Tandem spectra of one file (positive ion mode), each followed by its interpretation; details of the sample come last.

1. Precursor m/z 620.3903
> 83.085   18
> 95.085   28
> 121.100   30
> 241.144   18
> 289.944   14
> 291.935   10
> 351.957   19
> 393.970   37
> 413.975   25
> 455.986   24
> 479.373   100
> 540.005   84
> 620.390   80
Composition C31H59NO9P+; not identified further. RT = 14.8 min

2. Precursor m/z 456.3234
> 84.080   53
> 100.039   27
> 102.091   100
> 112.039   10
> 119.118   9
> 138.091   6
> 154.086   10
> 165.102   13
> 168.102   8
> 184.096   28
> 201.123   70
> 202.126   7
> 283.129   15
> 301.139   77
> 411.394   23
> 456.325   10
By mass alone: 119.118 C5H15N2O+, 112.039 C5H6NO2+, 100.039 C4H6NO2+, 84.080 C5H10N+. Commonly read as 84.080 (lysine or pipecolate immonium), though other structures fit. RT = 14.9 min

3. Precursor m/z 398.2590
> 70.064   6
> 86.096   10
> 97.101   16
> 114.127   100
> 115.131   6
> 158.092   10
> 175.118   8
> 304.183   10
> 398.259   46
By mass alone: 114.127 C7H16N+, 97.101 C7H13+, 86.096 C5H12N+, 70.064 C4H8N+. RT = 15.9 min

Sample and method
Source: Pleionea
MS platform: impact II
Study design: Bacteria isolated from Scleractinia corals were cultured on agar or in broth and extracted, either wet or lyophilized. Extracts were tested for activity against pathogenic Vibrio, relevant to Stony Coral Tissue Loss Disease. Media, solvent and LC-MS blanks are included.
Sample metadata: extract: Lyophilized; medium: agar; strain: CnH1-48
Study: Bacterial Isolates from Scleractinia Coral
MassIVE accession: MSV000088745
